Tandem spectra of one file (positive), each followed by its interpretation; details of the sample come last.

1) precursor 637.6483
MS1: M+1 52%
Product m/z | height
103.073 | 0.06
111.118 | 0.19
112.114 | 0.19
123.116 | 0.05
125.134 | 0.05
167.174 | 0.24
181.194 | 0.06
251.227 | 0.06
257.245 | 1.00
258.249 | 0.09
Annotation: Fragments with one fitting formula: 125.134 C9H17+, 112.114 C7H14N+, 111.118 C8H15+. RT = 440 s CE 20.

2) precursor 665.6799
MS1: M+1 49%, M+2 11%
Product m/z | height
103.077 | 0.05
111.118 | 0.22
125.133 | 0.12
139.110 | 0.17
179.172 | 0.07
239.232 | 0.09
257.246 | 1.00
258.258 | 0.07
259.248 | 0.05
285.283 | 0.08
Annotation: Ranked ion formulas (unconfirmed): C44H89O3+ (40% of fragment height). The first would be C44H88O3 as [M+H]+. Assuming C44H89O3+: main product ions: 257.246 C16H33O2+, 125.133 C9H17+, 111.118 C8H15+. RT = 465 s CE 20.

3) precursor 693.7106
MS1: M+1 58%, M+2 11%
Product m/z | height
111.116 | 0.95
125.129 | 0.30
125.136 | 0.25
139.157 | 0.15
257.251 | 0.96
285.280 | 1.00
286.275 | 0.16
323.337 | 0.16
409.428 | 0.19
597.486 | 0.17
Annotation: Tentative composition C46H93O3+. A better scan would help confirm this. Some main peaks are unassigned, so the spectrum may be mixed. RT = 491 s CE 20.

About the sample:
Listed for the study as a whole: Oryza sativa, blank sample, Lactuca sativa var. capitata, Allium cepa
Instrument: Waters Xevo G2 Q-Tof
Run details: tissue: leaf, stem; growth med: soil (promix and vermiculite); organism: Citrullus lanatus subsp. Vulgaris; cultivar: sugar moon
Data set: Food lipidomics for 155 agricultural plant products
